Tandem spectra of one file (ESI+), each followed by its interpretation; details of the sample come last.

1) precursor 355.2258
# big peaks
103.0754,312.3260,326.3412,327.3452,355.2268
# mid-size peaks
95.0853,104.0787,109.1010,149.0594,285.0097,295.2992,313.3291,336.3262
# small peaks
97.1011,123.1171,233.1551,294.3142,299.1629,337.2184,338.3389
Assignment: Best ion formula, uncertain: C23H31O3+. A better scan would help confirm this. Elutes at 1609 s.

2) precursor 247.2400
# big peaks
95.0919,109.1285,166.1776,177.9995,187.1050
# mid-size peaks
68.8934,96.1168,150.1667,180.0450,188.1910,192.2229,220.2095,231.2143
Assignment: The ion is C18H31+. A better scan would help confirm this. Some main peaks are unassigned, so the spectrum may be mixed. Elutes at 1612 s.

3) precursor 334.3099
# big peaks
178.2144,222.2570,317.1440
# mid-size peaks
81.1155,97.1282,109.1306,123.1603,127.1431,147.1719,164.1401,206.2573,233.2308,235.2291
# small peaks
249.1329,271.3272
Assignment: The ion is C22H40NO+. A better scan would help confirm this. Some main peaks are unassigned, so the spectrum may be mixed. Elutes at 1620 s.

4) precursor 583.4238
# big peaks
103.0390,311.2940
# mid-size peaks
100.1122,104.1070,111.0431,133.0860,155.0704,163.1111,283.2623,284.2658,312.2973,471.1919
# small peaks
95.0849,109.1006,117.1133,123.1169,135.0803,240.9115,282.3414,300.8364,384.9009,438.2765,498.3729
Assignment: By mass alone: 104.1070 C5H14NO+, 103.0390 C4H7O3+, 100.1122 C6H14N+. Elutes at 1629 s.

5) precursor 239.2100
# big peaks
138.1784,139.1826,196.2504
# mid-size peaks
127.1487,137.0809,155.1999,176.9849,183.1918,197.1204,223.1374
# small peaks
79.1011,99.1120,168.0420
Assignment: The ion is C14H27N2O+. A better scan would help confirm this. Some main peaks are unassigned, so the spectrum may be mixed. Elutes at 1633 s.

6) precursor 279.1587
# big peaks
149.0232 [C8H5O3+]
# small peaks
95.0857,109.1010,111.0805 [C7H11O+]
Assignment: Tentatively Dibutyl phthalate, CCCCOC(=O)c1ccccc1C(=O)OCCCC or a related isomer (C16H22O4, [M+H]+). Confidence 0.50. Elutes at 1637 s.
Structure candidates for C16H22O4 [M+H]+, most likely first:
  Dibutyl phthalate, CCCCOC(=O)c1ccccc1C(=O)OCCCC, p=50%
  Diisobutyl phthalate, CC(C)COC(=O)c1ccccc1C(=O)OCC(C)C, p=7%
  MEHP, CCCCC(CC)COC(=O)c1ccccc1C(=O)O, p=5%
  not listed, p=38%

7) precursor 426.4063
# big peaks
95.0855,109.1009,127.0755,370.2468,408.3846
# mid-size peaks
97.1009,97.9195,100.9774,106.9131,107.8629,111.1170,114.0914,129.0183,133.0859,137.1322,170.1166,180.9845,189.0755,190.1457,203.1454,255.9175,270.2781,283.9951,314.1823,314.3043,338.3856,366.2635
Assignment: By mass alone: 137.1322 C10H17+, 127.0755 C7H11O2+, 111.1170 C8H15+, 109.1009 C8H13+, 97.1009 C7H13+, 95.0855 C7H11+. Elutes at 1641 s.

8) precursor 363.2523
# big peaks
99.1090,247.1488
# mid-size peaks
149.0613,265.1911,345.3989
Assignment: Best ion formula, uncertain: C22H35O4+. Elutes at 1648 s.

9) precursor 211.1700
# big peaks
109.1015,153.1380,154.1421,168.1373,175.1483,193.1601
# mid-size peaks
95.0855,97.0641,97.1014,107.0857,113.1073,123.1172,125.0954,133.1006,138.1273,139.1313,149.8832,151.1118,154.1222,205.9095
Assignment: Mass differences fit H2O to 193.1601, 2 H2O to 175.1483. By mass alone: 123.1172 C9H15+, 109.1015 C8H13+, 107.0857 C8H11+, 97.1014 C7H13+, 95.0855 C7H11+. Elutes at 1667 s.

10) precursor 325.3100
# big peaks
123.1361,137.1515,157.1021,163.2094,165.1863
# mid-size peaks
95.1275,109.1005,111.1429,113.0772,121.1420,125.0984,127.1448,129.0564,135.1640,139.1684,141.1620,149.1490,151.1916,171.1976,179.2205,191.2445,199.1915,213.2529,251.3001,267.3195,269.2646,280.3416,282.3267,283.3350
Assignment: The ion is C21H41O2+. A better scan would help confirm this. Some main peaks are unassigned, so the spectrum may be mixed. Elutes at 1671 s.

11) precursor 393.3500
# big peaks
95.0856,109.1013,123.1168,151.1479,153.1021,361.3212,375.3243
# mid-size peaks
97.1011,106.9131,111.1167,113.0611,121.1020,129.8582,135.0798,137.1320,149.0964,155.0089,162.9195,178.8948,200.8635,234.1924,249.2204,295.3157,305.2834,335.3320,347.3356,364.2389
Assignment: By mass alone: 151.1479 C11H19+, 149.0964 C10H13O+, 137.1320 C10H17+, 123.1168 C9H15+, 121.1020 C9H13+, 111.1167 C8H15+, 109.1013 C8H13+, 97.1011 C7H13+, 95.0856 C7H11+. Elutes at 1671 s.

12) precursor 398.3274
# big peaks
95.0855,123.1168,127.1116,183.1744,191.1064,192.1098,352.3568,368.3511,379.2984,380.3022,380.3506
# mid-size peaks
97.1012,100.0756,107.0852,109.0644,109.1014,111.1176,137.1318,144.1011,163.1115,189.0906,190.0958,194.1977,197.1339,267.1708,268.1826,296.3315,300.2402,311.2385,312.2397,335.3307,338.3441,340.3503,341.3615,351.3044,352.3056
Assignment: By mass alone: 137.1318 C10H17+, 123.1168 C9H15+, 111.1176 C8H15+, 109.1014 C8H13+, 107.0852 C8H11+, 97.1012 C7H13+, 95.0855 C7H11+. Elutes at 1672 s.

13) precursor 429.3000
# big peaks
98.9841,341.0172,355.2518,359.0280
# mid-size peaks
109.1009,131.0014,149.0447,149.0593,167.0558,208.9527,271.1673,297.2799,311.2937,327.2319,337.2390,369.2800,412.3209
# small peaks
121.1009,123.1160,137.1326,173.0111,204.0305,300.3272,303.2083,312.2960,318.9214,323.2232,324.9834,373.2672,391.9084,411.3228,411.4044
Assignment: Mass differences fit C2H4O2 to 369.2800. By mass alone: 109.1009 C8H13+. Elutes at 1673 s.

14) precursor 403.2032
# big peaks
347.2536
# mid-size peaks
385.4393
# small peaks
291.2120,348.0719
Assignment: Best ion formula, uncertain: C23H32O4P+. A better scan would help confirm this. Some main peaks are unassigned, so the spectrum may be mixed. Elutes at 1679 s.

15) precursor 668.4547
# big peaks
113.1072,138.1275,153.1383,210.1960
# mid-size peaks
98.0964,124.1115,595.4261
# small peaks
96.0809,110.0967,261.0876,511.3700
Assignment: By mass alone: 153.1383 C9H17N2+, 138.1275 C9H16N+, 124.1115 C8H14N+, 113.1072 C6H13N2+, 98.0964 C6H12N+. Elutes at 1689 s.

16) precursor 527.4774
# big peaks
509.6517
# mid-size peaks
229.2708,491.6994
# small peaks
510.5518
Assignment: The ion is C31H63N2O4+. A better scan would help confirm this. Some main peaks are unassigned, so the spectrum may be mixed. Elutes at 1697 s.

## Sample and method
Organism: Homo sapiens
Instrument: LTQ Orbitrap Velos
Time: 0 h
Treatment: mock infection
Material: primary human airway epithelial cells
Method: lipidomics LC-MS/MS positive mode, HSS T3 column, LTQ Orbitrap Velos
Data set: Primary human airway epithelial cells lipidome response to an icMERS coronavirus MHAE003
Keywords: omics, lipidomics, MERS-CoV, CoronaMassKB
